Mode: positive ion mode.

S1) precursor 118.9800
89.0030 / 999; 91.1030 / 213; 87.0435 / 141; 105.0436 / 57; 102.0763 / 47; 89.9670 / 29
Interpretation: Likely inorganic or metal-containing ion. A better scan would help confirm this. Retention time: 11.6 min.

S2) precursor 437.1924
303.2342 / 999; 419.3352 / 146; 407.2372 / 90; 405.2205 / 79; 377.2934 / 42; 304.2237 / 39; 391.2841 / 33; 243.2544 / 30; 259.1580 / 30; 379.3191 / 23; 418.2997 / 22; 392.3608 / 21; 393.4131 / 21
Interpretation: Ion formula probably C24H30NaO6+. This ion alone may not settle the call. Some main peaks are unassigned, so the spectrum may be mixed. Retention time: 11.6 min.

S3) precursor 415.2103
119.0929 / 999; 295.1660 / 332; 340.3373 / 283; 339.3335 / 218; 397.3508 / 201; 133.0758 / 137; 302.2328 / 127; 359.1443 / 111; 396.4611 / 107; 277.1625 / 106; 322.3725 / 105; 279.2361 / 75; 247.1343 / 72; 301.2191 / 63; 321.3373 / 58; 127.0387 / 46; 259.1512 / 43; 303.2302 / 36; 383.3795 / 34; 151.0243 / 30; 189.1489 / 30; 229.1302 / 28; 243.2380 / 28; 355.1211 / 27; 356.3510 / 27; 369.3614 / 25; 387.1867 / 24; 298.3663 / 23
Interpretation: Ion formula probably C24H31O6+. A better scan would help confirm this. Some main peaks are unassigned, so the spectrum may be mixed. Retention time: 11.6 min.

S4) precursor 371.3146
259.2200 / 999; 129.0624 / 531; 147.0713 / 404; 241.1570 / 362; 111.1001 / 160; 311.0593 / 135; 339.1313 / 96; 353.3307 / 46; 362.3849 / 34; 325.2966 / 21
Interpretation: Ion formula probably C22H43O4+. A better scan would help confirm this. Some main peaks are unassigned, so the spectrum may be mixed. Retention time: 11.6 min.

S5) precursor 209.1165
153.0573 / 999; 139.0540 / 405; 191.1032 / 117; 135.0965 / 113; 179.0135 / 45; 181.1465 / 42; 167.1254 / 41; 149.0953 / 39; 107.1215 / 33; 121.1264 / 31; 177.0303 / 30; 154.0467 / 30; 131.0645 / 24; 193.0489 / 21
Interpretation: The ion is C12H17O3+. A better scan would help confirm this. Some main peaks are unassigned, so the spectrum may be mixed. Retention time: 11.6 min.

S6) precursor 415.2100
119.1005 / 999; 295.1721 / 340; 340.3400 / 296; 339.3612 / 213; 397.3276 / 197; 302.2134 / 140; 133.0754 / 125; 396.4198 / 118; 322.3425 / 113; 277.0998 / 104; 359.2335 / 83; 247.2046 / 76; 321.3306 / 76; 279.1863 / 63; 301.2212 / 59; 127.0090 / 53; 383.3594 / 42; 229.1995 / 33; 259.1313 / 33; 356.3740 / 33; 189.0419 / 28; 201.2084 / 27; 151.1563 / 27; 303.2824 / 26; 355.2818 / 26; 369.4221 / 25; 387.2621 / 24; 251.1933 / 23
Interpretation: Ion formula probably C24H31O6+. A better scan would help confirm this. Some main peaks are unassigned, so the spectrum may be mixed. Retention time: 11.6 min.

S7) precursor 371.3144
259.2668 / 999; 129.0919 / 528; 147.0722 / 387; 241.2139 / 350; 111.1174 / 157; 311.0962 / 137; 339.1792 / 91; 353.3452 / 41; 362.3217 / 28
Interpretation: Ion formula probably C22H43O4+. A better scan would help confirm this. Some main peaks are unassigned, so the spectrum may be mixed. Retention time: 11.6 min.

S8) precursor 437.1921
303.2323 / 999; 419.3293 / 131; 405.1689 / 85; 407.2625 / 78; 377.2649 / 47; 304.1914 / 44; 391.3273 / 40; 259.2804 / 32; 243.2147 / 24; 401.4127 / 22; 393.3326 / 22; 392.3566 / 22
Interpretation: Ion formula probably C24H30NaO6+. This ion alone may not settle the call. Some main peaks are unassigned, so the spectrum may be mixed. Retention time: 11.6 min.

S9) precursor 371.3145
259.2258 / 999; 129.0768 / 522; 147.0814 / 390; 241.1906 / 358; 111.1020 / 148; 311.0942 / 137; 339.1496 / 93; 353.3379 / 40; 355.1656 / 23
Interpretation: Ion formula probably C22H43O4+. A better scan would help confirm this. Retention time: 11.6 min.
Fragment ions: 147.0814 = C10H11O+ | 259.2258 = C15H31O3+

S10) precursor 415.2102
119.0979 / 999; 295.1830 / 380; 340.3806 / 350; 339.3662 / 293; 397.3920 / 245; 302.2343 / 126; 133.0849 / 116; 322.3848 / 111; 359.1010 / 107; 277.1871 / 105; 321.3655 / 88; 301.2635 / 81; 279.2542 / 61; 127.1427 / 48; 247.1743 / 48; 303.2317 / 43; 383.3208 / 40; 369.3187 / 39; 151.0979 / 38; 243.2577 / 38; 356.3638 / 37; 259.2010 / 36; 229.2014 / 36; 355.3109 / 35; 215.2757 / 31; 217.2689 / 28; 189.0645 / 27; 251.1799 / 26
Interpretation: Ion formula probably C24H31O6+. A better scan would help confirm this. Some main peaks are unassigned, so the spectrum may be mixed. Retention time: 11.6 min.

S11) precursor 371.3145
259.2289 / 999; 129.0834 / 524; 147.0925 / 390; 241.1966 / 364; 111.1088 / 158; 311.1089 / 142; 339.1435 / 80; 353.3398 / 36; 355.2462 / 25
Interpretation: Ion formula probably C22H43O4+. A better scan would help confirm this. Some main peaks are unassigned, so the spectrum may be mixed. Retention time: 11.7 min.

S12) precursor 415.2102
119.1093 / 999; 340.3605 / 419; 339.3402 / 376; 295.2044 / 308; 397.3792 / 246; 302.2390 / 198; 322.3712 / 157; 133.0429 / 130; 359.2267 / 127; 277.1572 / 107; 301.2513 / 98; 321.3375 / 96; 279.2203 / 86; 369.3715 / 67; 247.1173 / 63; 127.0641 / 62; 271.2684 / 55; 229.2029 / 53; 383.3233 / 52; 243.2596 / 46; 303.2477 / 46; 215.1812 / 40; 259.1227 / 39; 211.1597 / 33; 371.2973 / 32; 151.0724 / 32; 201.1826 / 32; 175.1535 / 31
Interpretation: Ion formula probably C24H31O6+. A better scan would help confirm this. Some main peaks are unassigned, so the spectrum may be mixed. Retention time: 11.7 min.

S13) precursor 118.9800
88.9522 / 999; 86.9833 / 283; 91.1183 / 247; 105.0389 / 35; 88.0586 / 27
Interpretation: Likely inorganic or metal-containing ion. A better scan would help confirm this. Retention time: 11.7 min.

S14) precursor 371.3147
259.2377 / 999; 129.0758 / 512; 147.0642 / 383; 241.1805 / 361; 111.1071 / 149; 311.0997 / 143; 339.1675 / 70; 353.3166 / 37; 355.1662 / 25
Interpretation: Ion formula probably C22H43O4+. A better scan would help confirm this. Some main peaks are unassigned, so the spectrum may be mixed. Retention time: 11.7 min.

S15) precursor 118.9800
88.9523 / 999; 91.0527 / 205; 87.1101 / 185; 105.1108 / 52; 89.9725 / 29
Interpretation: Likely inorganic or metal-containing ion. A better scan would help confirm this. Retention time: 11.7 min.

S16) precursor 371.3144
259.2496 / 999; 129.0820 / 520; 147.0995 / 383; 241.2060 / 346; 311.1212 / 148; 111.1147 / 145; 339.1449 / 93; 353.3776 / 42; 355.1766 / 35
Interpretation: Ion formula probably C22H43O4+. A better scan would help confirm this. Some main peaks are unassigned, so the spectrum may be mixed. Retention time: 11.7 min.

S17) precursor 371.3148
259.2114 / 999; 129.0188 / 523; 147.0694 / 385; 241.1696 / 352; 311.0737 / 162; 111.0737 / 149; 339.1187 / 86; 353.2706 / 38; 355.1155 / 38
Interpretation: Ion formula probably C22H43O4+. A better scan would help confirm this. Some main peaks are unassigned, so the spectrum may be mixed. Retention time: 11.7 min.

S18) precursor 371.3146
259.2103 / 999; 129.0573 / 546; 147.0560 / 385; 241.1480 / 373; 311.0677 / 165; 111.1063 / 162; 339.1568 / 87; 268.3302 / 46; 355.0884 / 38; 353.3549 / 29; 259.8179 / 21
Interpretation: Ion formula probably C22H43O4+. A better scan would help confirm this. Some main peaks are unassigned, so the spectrum may be mixed. Retention time: 11.7 min.

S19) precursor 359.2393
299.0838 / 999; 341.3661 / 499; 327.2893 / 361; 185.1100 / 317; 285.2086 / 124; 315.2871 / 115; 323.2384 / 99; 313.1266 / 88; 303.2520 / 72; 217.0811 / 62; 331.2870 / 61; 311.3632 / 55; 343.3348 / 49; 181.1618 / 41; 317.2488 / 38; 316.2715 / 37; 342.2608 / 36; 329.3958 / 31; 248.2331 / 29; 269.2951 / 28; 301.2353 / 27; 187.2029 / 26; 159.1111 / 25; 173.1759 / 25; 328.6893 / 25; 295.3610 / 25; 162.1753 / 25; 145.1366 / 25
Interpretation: Likely siloxane background ion. A better scan would help confirm this. Retention time: 11.7 min.

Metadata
Sample origin: Homo sapiens
Mass spectrometer: LTQ Orbitrap Velos (Thermo Scientific)
Material: maternal plasma
Data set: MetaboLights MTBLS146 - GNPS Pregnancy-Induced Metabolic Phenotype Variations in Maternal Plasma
